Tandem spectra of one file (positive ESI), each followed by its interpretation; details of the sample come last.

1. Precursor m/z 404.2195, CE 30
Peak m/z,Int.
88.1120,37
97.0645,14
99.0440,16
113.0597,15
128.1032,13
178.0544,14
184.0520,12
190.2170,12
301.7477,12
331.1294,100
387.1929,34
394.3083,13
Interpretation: Losses from the precursor: NH3 to 387.1929. Ranked ion formulas (unconfirmed): C19H35NO6P+, score 0.57; C24H31NNaO3+, score 0.12. Under C19H35NO6P+: fragments: 387.1929 C19H32O6P+, 331.1294 C15H24O6P+, 113.0597 C6H9O2+, 99.0440 C5H7O2+, 97.0645 C6H9O+. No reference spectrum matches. The spectrum may be mixed. It comes off at 1.3 min.

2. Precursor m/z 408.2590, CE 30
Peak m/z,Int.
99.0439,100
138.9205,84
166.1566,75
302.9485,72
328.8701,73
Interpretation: Ion formula probably C19H38NO8+. A better scan would help confirm this. Some main peaks are unassigned, so the spectrum may be mixed. The spectrum may be mixed. It comes off at 1.3 min.

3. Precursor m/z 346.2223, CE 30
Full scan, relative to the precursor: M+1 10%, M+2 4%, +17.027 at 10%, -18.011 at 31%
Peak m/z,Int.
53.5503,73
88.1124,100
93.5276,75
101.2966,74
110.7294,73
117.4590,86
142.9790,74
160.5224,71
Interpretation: Ion formula probably C17H32NO6+. A better scan would help confirm this. Some main peaks are unassigned, so the spectrum may be mixed. It comes off at 1.3 min.

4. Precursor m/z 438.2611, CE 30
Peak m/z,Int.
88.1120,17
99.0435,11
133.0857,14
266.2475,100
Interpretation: Ion formula probably C22H41KNO5+. This ion alone may not settle the call. The spectrum may be mixed. It comes off at 1.3 min.
Fragment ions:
  88.1120: C5H14N+
  99.0435: C5H7O2+
  266.2475: C17H32NO+ (C5H9KO4 lost)

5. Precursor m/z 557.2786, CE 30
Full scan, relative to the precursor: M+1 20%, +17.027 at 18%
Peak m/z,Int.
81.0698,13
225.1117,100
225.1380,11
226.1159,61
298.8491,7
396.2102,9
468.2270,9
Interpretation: Likely formula C27H38O11 ([M+NH4]+, ion C27H42NO11+). Class: Carboxylic acids and derivatives. The selected precursor is its M+1 isotope peak. It comes off at 1.3 min.

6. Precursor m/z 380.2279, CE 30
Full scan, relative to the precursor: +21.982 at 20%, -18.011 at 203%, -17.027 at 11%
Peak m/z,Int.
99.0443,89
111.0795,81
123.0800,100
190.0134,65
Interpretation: Ion formula probably C17H34NO8+. This ion alone may not settle the call. It comes off at 1.3 min.
Fragment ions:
  99.0443: C5H7O2+
  111.0795: C7H11O+
  123.0800: C8H11O+

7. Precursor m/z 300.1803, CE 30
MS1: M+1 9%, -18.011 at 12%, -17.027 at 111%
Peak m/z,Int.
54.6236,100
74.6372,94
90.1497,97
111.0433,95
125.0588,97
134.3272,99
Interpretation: Ion formula probably C15H26NO5+. This ion alone may not settle the call. Some main peaks are unassigned, so the spectrum may be mixed. It comes off at 1.4 min.

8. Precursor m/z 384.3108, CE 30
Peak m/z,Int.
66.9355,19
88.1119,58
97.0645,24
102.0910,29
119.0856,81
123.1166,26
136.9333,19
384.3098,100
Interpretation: Ion formula probably C22H42NO4+. A better scan would help confirm this. The spectrum may be mixed. It comes off at 1.3 min.
Fragment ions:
  88.1119: C5H14N+
  97.0645: C6H9O+
  102.0910: C5H12NO+
  119.0856: C9H11+
  123.1166: C9H15+
  384.3098: precursor

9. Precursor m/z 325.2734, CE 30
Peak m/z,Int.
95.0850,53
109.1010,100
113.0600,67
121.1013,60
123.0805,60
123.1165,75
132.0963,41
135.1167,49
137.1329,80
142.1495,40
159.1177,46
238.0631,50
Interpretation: Likely formula C20H36O3 ([M+H]+, ion C20H37O3+). The spectrum may be mixed. It comes off at 1.3 min.
Fragment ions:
  95.0850: C7H11+
  109.1010: C8H13+
  113.0600: C6H9O2+
  121.1013: C9H13+
  123.0805: C8H11O+
  123.1165: C9H15+
  135.1167: C10H15+ (C10H22O3 lost)
  137.1329: C10H17+ (C10H20O3 lost)

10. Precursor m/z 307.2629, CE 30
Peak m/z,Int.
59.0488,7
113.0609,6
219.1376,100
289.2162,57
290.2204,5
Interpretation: The ion is C20H35O2+. A better scan would help confirm this. Some main peaks are unassigned, so the spectrum may be mixed. The spectrum may be mixed. It comes off at 1.3 min.

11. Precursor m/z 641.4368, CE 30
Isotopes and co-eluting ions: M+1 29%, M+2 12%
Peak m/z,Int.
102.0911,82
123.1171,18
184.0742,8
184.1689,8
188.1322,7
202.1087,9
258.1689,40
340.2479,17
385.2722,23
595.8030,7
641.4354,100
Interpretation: By mass alone: 123.1171 C9H15+, 102.0911 C5H12NO+. Formula: undetermined. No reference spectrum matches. It comes off at 1.3 min.

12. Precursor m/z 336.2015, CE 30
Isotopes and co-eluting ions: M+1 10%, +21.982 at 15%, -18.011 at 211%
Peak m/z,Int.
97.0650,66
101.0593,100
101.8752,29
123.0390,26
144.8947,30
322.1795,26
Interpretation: Likely formula C15H26O7 ([M+NH4]+, ion C15H30NO7+). A better scan would help confirm this. It comes off at 1.3 min.
Fragment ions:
  97.0650: C6H9O+
  101.0593: C5H9O2+

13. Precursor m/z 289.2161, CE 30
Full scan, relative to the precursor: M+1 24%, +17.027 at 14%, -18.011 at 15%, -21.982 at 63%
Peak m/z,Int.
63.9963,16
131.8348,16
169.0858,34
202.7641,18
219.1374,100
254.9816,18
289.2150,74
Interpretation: Ion formula probably C19H29O2+. A better scan would help confirm this. It comes off at 1.4 min.

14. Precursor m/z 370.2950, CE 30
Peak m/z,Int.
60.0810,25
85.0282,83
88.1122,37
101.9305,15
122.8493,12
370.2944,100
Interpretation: Likely formula C21H40NO4 ([M]+, ion C21H40NO4+). Class: Fatty Acyls. The spectrum may be mixed. It comes off at 1.4 min.
Fragment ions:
  60.0810: C3H10N+
  85.0282: C4H5O2+
  88.1122: C5H14N+
  370.2944: precursor

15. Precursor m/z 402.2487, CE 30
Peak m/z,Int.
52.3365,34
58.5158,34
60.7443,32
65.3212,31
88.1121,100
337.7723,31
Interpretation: Ion formula probably C20H36NO7+. This ion alone may not settle the call. Some main peaks are unassigned, so the spectrum may be mixed. The spectrum may be mixed. It comes off at 1.3 min.

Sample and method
Organism or sample type: Caenorhabditis elegans
MS platform: Thermo Orbitrap ID-X Tribrid
Sample metadata: material: whole worms (day 1 adults); medium: NGM plates with OP50, 51 mM NaCl; time: day 1 adult; method: positive mode lipidomics, C18; genotype: osm-8(dr170) ptr-23(dr180) double mutant; sample source: C.Elegans tissue
Data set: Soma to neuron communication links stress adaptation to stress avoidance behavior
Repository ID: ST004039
